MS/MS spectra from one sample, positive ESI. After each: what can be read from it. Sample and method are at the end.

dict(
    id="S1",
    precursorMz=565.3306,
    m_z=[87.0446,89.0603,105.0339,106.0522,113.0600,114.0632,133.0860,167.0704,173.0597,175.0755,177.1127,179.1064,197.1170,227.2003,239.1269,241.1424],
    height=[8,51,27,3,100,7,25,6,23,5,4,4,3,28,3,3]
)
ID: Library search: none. No confident formula. Fragments with one fitting formula: 89.0603 C4H9O2+, 87.0446 C4H7O2+. Retention 15.9 min.

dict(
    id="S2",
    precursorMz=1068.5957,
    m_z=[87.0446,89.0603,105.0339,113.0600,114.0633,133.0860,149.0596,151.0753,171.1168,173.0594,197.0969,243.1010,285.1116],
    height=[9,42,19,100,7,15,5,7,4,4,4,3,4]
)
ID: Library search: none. No confident formula. Fragments with one fitting formula: 89.0603 C4H9O2+, 87.0446 C4H7O2+. Retention 15.9 min.

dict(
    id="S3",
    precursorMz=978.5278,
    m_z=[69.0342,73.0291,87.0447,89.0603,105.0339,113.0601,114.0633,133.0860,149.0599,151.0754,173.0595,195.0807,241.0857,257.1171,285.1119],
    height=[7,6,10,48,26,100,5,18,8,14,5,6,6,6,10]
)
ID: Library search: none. No confident formula. Fragments with one fitting formula: 89.0603 C4H9O2+, 87.0447 C4H7O2+, 73.0291 C3H5O2+. Retention 15.9 min.

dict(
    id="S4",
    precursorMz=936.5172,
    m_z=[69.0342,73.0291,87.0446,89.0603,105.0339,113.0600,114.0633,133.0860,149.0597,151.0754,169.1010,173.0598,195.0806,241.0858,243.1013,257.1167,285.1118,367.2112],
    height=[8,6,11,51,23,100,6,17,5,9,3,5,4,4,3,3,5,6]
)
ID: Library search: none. No confident formula. Fragments with one fitting formula: 89.0603 C4H9O2+, 87.0446 C4H7O2+, 73.0291 C3H5O2+. Retention 15.9 min.

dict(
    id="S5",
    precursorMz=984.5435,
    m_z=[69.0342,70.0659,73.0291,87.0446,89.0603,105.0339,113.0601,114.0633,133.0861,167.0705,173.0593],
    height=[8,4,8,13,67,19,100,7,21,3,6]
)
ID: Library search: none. No confident formula. Fragments with one fitting formula: 89.0603 C4H9O2+, 87.0446 C4H7O2+, 73.0291 C3H5O2+. Retention 15.9 min.

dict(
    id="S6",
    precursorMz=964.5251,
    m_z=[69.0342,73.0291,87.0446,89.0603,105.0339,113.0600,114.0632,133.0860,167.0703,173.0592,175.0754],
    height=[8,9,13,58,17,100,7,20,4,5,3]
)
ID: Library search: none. No confident formula. Fragments with one fitting formula: 89.0603 C4H9O2+, 87.0446 C4H7O2+, 73.0291 C3H5O2+. Retention 15.9 min.

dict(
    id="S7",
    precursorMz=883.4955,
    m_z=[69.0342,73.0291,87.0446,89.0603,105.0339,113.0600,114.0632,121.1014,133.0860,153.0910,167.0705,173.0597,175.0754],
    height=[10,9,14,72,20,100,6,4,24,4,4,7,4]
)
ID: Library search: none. No confident formula. Fragments with one fitting formula: 89.0603 C4H9O2+, 87.0446 C4H7O2+, 73.0291 C3H5O2+. Retention 15.9 min.

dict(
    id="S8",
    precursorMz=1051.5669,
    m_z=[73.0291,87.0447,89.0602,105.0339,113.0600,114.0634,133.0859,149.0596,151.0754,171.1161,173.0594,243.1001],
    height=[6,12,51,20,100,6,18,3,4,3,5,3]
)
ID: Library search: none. No confident formula. Fragments with one fitting formula: 89.0602 C4H9O2+, 87.0447 C4H7O2+, 73.0291 C3H5O2+. Retention 15.9 min.

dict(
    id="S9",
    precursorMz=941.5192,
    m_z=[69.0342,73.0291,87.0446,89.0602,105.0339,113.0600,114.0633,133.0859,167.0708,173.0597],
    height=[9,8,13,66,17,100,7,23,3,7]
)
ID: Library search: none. No confident formula. Fragments with one fitting formula: 89.0602 C4H9O2+, 87.0446 C4H7O2+, 73.0291 C3H5O2+. Retention 15.9 min.

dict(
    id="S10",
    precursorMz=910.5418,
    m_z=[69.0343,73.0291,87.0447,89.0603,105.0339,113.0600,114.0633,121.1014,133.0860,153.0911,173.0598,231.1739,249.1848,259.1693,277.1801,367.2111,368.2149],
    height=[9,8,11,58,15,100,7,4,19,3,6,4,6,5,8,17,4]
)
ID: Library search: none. No confident formula. Fragments with one fitting formula: 89.0603 C4H9O2+, 87.0447 C4H7O2+, 73.0291 C3H5O2+. Retention 15.9 min.

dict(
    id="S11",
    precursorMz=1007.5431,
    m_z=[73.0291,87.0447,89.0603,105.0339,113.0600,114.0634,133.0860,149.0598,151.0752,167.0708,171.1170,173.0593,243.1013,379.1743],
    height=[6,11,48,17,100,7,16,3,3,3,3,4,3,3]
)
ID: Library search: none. No confident formula. Fragments with one fitting formula: 89.0603 C4H9O2+, 87.0447 C4H7O2+, 73.0291 C3H5O2+. Retention 15.9 min.

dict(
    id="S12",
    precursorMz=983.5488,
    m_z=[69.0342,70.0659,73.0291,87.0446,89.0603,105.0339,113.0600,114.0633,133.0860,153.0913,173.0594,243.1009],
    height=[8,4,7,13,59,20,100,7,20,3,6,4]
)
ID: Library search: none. No confident formula. Fragments with one fitting formula: 89.0603 C4H9O2+, 87.0446 C4H7O2+, 73.0291 C3H5O2+. Retention 15.9 min.

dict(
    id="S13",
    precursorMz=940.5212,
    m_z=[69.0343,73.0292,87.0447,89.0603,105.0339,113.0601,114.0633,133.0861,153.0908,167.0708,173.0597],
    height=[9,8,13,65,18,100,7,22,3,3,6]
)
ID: Ion formula probably C48H78NO17+. Retention 15.9 min.
Peaks: 69.0343 C4H5O+; 73.0292 C3H5O2+; 87.0447 C4H7O2+; 89.0603 C4H9O2+; 105.0339 C7H5O+; 113.0601 C6H9O2+

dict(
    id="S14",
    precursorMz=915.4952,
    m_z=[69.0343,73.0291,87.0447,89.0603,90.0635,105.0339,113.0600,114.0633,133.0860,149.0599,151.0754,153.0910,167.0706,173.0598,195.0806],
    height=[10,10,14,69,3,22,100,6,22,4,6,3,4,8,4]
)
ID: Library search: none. No confident formula. Fragments with one fitting formula: 89.0603 C4H9O2+, 87.0447 C4H7O2+, 73.0291 C3H5O2+. Retention 15.9 min.

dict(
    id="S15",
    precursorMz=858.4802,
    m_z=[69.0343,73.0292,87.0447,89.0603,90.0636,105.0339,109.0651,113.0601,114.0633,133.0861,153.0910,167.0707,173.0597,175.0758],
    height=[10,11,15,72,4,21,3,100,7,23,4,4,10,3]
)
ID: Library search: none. No confident formula. Fragments with one fitting formula: 89.0603 C4H9O2+, 87.0447 C4H7O2+, 73.0292 C3H5O2+. Retention 15.9 min.

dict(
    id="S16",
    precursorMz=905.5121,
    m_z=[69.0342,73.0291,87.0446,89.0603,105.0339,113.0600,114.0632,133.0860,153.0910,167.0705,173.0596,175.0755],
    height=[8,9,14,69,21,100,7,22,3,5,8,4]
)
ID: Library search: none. No confident formula. Fragments with one fitting formula: 89.0603 C4H9O2+, 87.0446 C4H7O2+, 73.0291 C3H5O2+. Retention 16.0 min.

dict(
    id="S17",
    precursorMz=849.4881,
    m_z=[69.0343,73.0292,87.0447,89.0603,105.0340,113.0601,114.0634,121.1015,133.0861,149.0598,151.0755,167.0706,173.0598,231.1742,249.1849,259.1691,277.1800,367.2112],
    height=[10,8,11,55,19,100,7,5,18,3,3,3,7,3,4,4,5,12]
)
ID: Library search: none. No confident formula. Fragments with one fitting formula: 89.0603 C4H9O2+, 87.0447 C4H7O2+, 73.0292 C3H5O2+. Retention 16.0 min.

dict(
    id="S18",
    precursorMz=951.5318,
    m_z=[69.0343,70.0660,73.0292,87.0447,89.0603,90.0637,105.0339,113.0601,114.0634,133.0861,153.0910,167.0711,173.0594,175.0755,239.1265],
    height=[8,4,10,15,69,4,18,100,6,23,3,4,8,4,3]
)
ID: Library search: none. No confident formula. Fragments with one fitting formula: 89.0603 C4H9O2+, 87.0447 C4H7O2+, 73.0292 C3H5O2+. Retention 16.0 min.

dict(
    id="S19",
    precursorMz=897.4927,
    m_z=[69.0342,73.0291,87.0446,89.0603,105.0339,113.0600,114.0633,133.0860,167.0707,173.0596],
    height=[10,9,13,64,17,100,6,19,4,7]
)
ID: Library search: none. No confident formula. Fragments with one fitting formula: 89.0603 C4H9O2+, 87.0446 C4H7O2+, 73.0291 C3H5O2+. Retention 16.0 min.

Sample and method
Species: Theonella swinhoei
Instrument: Q Exactive
Strain: yellow chemotype
Dataset: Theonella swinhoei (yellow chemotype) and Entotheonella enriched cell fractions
